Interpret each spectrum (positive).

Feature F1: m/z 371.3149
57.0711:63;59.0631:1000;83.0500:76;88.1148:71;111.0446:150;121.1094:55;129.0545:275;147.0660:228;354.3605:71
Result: [M+H]+ of C22H42O4; best candidate, uncertain: Di(2-ethylhexyl) adipate, CCCCC(CC)COC(=O)CCCCC(=O)OCC(CC)CCCC. Retention 290 s.

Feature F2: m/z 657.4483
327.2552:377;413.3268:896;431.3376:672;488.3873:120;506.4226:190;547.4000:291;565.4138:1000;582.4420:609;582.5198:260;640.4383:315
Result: Candidate ion formulas, none certain: C38H61N2O7+ (68% of fragment height). Retention 292 s.

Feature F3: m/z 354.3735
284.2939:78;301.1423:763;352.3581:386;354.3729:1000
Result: Ion formula probably C23H48NO+. Retention 299 s.

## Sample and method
Organism or sample type: Mus musculus
Material: retinal tissue
Time: 1 year old
Genotype: wild type
Data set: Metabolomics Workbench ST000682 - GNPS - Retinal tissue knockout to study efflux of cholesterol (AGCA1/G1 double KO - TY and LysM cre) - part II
Tags: Metabolomics Workbench, ST000682, MS analysis
Accession: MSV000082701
